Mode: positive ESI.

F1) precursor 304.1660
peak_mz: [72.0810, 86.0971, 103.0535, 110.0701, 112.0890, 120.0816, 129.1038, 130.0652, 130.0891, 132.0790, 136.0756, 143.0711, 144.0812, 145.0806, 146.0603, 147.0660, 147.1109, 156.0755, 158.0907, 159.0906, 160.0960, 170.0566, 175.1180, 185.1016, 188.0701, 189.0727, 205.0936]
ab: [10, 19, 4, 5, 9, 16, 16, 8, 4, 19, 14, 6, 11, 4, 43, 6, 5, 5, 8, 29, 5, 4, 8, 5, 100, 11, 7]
Tentatively Val-trp, CC(C)C(N)C(=O)NC(Cc1c[nH]c2ccccc12)C(=O)O or a related isomer (C16H21N3O3, [M+H]+). tR 174 s.
Ranked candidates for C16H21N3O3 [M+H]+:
  Val-trp, CC(C)C(N)C(=O)NC(Cc1c[nH]c2ccccc12)C(=O)O, p=0.60
  2-(2-aminopentanoylamino)-3-(1H-indol-3-yl)propanoic acid, CCCC(N)C(=O)NC(Cc1c[nH]c2ccccc12)C(=O)O, p=0.07
  tryptophylvaline, CC(C)C(NC(=O)C(N)Cc1c[nH]c2ccccc12)C(=O)O, p=0.04
  something else, p=0.29
Peak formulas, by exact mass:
  188.0701 = C11H10NO2+ loss of C5H12N2O
  170.0566 = C6H8N3O3+ loss of C10H14
  159.0906 = C10H11N2+ loss of C6H11NO3
  156.0755 = C6H10N3O2+ loss of C10H12O
  146.0603 = C9H8NO+ loss of C7H14N2O2
  144.0812 = C10H10N+ loss of C6H12N2O3
  136.0756 = C8H10NO+ loss of C8H12N2O2
  130.0652 = C9H8N+ loss of C7H14N2O3
  103.0535 = C8H7+
  86.0971 = C5H12N+
  72.0810 = C4H10N+

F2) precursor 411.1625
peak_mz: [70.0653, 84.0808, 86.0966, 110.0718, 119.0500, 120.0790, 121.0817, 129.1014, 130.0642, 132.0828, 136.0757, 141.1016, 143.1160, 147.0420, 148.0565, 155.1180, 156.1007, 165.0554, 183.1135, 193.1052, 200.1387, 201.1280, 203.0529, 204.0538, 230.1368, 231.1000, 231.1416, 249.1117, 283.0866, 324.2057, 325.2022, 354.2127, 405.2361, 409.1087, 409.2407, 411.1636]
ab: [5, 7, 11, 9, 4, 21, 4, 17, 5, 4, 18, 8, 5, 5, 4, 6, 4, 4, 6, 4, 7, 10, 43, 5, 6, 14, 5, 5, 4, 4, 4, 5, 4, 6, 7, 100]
Precursor loses C6H12O6 to 231.1000. Fragments with one fitting formula: 155.1180 C8H15N2O+, 136.0757 C8H10NO+, 130.0642 C9H8N+, 86.0966 C5H12N+, 84.0808 C5H10N+, 70.0653 C4H8N+. Often a marker: 136.0757 (tyrosine immonium), 86.0966 (leucine or isoleucine immonium), 84.0808 (lysine or pipecolate immonium); isomers are possible. tR 175 s.

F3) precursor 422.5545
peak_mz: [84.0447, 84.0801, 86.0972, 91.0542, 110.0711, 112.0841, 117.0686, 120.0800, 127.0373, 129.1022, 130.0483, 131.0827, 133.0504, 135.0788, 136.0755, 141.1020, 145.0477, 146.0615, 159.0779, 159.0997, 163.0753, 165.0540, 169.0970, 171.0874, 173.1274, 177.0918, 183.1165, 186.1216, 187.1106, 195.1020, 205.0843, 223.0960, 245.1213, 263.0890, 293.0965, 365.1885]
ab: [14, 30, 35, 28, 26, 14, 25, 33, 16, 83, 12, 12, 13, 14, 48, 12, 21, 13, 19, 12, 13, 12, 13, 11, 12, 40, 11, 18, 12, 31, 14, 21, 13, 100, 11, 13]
Fragments with one fitting formula: 169.0970 C8H13N2O2+, 141.1020 C7H13N2O+, 136.0755 C8H10NO+, 110.0711 C5H8N3+, 91.0542 C7H7+, 86.0972 C5H12N+, 84.0801 C5H10N+, 84.0447 C4H6NO+. Often a marker: 136.0755 (tyrosine immonium), 110.0711 (histidine immonium), 91.0542 (benzyl or tropylium); isomers are possible. tR 177 s.

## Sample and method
Source given for the study: food metagenome
Mass spectrometer: maXis
This injection: food description: tomato; method: C18 RP-UHPLC, positive mode LC-MS/MS, Bruker maXis Impact; extract: ethanol; material: Tomatoes_canned_low_sodium
Dataset: GFOP - Food - Plate22 grain complex
